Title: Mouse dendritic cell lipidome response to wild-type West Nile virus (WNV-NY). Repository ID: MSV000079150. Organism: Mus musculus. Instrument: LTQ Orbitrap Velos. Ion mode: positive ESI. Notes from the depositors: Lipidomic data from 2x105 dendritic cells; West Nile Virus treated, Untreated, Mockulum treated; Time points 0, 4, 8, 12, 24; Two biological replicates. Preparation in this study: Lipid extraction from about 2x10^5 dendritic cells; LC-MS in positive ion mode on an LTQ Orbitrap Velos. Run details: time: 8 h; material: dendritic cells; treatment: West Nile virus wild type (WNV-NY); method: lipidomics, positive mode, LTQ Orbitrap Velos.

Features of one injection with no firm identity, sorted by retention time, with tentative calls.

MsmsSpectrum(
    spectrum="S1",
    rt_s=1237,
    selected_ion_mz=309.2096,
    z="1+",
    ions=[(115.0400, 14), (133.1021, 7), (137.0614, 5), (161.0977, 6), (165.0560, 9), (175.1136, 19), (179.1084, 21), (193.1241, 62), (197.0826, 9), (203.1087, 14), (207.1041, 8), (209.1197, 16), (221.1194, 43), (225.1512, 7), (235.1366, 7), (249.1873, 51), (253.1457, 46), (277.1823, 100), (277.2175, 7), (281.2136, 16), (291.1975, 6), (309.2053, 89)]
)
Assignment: Fragments with one fitting formula: 137.0614 C8H9O2+. Formula: undetermined. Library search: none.

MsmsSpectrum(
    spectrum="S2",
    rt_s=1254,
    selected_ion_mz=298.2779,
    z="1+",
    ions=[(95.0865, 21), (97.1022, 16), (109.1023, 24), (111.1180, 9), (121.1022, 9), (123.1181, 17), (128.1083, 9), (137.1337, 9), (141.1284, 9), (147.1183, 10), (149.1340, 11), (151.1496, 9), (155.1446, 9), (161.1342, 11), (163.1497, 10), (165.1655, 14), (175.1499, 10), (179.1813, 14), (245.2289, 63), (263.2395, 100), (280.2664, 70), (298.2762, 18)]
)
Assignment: Best ion formula, uncertain: C18H36NO2+. Confidence 0.80.
Fragment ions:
  298.2762 precursor
  280.2664 C18H34NO+ (H2O lost)
  263.2395 C18H31O+ (H2O + NH3 lost)
  245.2289 C18H29+ (2 H2O + NH3 lost)
  179.1813 C13H23+
  165.1655 C12H21+
  163.1497 C12H19+
  161.1342 C12H17+
  155.1446 C10H19O+
  151.1496 C11H19+
  149.1340 C11H17+
  147.1183 C11H15+
  141.1284 C9H17O+
  137.1337 C10H17+
  128.1083 C7H14NO+
  123.1181 C9H15+
  121.1022 C9H13+
  111.1180 C8H15+
  109.1023 C8H13+
  97.1022 C7H13+
  95.0865 C7H11+

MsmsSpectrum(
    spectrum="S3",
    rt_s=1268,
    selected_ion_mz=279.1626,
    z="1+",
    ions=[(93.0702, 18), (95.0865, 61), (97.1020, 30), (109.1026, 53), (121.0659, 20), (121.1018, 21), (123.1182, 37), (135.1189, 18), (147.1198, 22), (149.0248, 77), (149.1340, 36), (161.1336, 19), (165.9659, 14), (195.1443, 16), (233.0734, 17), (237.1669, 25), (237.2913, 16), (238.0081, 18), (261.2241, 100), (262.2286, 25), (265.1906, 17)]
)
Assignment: Fragments with one fitting formula: 149.1340 C11H17+, 123.1182 C9H15+, 109.1026 C8H13+, 97.1020 C7H13+, 95.0865 C7H11+. Formula: undetermined. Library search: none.

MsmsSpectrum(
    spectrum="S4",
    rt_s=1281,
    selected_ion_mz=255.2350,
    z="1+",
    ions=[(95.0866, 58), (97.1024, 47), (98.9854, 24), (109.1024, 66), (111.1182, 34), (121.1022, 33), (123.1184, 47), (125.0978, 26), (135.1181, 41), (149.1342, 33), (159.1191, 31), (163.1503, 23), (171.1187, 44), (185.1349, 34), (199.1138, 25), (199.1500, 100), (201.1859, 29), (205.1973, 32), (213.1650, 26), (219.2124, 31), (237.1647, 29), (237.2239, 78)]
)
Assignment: Fragments with one fitting formula: 125.0978 C8H13O+, 123.1184 C9H15+, 111.1182 C8H15+, 109.1024 C8H13+, 97.1024 C7H13+. Formula: undetermined. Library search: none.

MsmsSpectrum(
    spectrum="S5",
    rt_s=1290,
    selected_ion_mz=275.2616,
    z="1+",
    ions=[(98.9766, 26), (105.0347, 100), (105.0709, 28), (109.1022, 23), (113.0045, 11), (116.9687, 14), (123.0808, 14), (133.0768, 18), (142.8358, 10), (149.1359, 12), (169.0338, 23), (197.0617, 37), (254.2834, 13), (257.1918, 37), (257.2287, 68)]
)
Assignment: Formula: undetermined. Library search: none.

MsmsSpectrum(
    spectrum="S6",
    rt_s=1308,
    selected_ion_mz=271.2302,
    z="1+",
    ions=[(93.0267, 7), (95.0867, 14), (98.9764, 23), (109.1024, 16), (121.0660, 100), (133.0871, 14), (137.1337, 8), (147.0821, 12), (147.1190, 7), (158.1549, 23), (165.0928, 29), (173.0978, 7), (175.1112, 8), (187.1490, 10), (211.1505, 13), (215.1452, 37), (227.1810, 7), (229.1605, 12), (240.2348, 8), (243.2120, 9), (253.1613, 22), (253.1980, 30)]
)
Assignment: Formula: undetermined. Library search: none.

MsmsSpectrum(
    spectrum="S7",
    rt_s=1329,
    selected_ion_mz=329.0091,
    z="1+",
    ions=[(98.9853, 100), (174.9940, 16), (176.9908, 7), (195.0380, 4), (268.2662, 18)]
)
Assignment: Tentative formulas, best first: C5H15KN4O6PS+ (score 0.10, explains 73%). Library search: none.

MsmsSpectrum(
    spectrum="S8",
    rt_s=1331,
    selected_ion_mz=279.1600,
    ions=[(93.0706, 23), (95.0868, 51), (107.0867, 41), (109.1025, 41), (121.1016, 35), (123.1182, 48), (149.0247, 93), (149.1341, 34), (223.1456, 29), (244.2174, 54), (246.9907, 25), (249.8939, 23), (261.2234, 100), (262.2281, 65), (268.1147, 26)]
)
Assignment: Likely formula C16H22O4 ([M+H]+, ion C16H23O4+). Class: Benzene and substituted derivatives. Confidence 0.94.
Possible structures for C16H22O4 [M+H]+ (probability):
  0.30 Dibutyl phthalate, CCCCOC(=O)c1ccccc1C(=O)OCCCC
  0.11 Diisobutyl phthalate, CC(C)COC(=O)c1ccccc1C(=O)OCC(C)C
  0.05 MEHP, CCCCC(CC)COC(=O)c1ccccc1C(=O)O
  0.54 other
Fragment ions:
  149.1341 C11H17+
  149.0247 C8H5O3+
  123.1182 C9H15+
  121.1016 C9H13+
  109.1025 C8H13+
  107.0867 C8H11+
  95.0868 C7H11+
  93.0706 C7H9+

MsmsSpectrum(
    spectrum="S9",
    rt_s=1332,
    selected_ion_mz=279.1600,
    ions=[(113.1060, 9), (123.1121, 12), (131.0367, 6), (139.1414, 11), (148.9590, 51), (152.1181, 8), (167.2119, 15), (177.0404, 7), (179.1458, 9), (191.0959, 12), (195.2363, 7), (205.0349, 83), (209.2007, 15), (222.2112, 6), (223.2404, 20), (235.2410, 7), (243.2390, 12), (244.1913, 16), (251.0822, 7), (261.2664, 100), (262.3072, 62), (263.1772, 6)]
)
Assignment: The ion is C16H23O4+. A better scan would help confirm this. Much of the strong signal is not assigned to this ion.

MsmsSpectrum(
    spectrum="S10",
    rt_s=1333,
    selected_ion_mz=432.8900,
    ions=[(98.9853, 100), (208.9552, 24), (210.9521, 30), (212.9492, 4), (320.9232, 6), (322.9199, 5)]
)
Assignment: Reads as inorganic or metal-containing ion. Confidence 0.80.

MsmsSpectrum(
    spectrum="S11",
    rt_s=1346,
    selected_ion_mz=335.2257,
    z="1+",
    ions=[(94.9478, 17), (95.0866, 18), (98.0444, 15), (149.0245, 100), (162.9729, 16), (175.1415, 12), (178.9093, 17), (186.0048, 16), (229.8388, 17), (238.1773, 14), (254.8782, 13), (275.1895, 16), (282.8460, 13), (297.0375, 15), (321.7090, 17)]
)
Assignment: Fragments with one fitting formula: 95.0866 C7H11+. Tentative formulas, best first: C17H35O4S+ (score 0.11, explains 28%). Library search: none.

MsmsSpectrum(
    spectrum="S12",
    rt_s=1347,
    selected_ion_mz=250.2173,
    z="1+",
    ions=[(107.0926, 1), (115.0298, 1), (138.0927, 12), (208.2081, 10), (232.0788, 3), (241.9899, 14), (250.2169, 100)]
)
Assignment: Precursor loses C2H2O to 208.2081. Fragments with one fitting formula: 138.0927 C8H12NO+. Formula: undetermined. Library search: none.

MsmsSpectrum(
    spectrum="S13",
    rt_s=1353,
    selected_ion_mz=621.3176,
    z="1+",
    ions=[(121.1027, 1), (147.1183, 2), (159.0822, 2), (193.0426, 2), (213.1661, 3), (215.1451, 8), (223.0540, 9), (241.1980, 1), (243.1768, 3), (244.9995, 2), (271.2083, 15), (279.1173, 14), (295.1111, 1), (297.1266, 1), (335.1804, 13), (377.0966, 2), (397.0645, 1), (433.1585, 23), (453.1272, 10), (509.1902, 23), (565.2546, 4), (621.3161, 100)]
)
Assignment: Fragments with one fitting formula: 147.1183 C11H15+, 121.1027 C9H13+. Formula: undetermined. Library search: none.

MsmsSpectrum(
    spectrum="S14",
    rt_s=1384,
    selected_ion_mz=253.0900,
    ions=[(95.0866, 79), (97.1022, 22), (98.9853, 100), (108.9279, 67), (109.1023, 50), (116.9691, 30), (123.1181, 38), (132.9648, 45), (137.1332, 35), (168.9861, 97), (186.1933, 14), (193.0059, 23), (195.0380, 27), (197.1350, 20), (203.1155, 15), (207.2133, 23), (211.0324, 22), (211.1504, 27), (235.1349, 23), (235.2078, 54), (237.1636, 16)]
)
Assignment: Fragments with one fitting formula: 123.1181 C9H15+, 109.1023 C8H13+, 97.1022 C7H13+, 95.0866 C7H11+. Formula: undetermined. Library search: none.

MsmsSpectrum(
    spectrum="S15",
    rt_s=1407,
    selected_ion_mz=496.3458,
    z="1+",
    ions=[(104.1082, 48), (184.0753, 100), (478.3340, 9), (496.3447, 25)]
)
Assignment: Fragments with one fitting formula: 104.1082 C5H14NO+. Commonly read as 104.1082 (choline), though other structures fit. Tentative formulas, best first: C28H50NO4S+ (score 0.18, explains 80%). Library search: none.

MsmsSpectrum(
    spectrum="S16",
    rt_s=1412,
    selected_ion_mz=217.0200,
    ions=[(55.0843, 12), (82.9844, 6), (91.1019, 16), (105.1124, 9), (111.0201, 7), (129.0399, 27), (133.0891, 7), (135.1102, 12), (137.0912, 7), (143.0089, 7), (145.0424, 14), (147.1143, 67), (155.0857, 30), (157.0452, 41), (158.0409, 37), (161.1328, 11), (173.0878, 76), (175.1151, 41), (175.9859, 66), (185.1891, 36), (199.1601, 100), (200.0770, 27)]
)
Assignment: Formula: undetermined. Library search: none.

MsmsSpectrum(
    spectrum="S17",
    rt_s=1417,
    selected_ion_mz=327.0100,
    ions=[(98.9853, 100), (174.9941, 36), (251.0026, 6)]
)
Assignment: Best ion formula, uncertain: C9H19Cl3O4P+. Confidence 0.80.
Possible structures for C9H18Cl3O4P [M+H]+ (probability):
  0.39 Tris(2-chloropropyl) phosphate, CC(Cl)COP(=O)(OCC(C)Cl)OCC(C)Cl
  0.17 Tris(1-chloro-2-propyl)phosphate, CC(CCl)OP(=O)(OC(C)CCl)OC(C)CCl
  0.06 bis(1-chloropropan-2-yl) 2-chloropropyl phosphate, CC(Cl)COP(=O)(OC(C)CCl)OC(C)CCl
  0.04 1-chloropropan-2-yl bis(2-chloropropyl) phosphate, CC(Cl)COP(=O)(OCC(C)Cl)OC(C)CCl
  0.04 Tris(3-chloropropyl) phosphate, O=P(OCCCCl)(OCCCCl)OCCCCl
  0.30 other

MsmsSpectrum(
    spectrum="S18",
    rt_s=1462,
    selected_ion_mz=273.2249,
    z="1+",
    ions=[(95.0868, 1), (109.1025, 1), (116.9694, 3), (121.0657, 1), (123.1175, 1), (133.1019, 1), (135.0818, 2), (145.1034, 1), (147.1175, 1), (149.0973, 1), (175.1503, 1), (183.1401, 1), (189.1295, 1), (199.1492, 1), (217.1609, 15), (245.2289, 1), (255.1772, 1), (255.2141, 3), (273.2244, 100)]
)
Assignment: Formula: undetermined. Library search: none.

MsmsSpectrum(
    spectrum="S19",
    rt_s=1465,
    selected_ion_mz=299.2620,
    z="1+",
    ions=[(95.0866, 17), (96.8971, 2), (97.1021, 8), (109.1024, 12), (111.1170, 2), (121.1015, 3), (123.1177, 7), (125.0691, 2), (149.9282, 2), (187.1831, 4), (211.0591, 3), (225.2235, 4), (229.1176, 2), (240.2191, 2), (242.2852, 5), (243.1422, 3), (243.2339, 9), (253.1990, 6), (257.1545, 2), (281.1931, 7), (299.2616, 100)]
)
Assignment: Fragments with one fitting formula: 97.1021 C7H13+, 95.0866 C7H11+. Formula: undetermined. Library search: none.

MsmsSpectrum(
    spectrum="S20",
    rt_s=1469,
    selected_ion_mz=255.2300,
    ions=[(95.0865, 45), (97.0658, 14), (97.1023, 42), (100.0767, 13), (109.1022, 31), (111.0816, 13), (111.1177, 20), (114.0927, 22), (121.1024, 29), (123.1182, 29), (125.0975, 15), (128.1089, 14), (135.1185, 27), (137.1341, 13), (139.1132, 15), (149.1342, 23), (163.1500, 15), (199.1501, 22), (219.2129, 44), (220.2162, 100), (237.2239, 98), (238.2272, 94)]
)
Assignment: Formula: undetermined. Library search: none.

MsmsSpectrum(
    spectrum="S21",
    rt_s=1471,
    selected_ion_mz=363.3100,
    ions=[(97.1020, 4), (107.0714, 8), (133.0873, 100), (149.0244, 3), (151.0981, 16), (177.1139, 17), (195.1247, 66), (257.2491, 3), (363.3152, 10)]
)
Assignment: Likely formula C20H42O5 ([M+H]+, ion C20H43O5+). Class: Organooxygen compounds. Confidence 0.98.
Possible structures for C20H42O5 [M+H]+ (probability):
  0.30 3,6,9,12-Tetraoxatetracosan-1-ol, CCCCCCCCCCCCOCCOCCOCCOCCO
  0.04 2-[2-[2-[2-(10-methylundecoxy)ethoxy]ethoxy]ethoxy]ethanol, CC(C)CCCCCCCCCOCCOCCOCCOCCO
  0.66 other
Fragment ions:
  363.3152 precursor
  195.1247 C8H19O5+
  151.0981 C6H15O4+
  107.0714 C4H11O3+

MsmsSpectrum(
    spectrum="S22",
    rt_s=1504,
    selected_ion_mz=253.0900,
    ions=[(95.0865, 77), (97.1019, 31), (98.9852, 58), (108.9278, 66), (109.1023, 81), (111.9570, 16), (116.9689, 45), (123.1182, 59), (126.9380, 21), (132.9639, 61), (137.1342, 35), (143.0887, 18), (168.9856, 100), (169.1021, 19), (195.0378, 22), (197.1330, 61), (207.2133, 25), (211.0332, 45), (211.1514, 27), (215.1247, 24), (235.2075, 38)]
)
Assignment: Fragments with one fitting formula: 123.1182 C9H15+, 109.1023 C8H13+, 97.1019 C7H13+, 95.0865 C7H11+. Formula: undetermined. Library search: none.
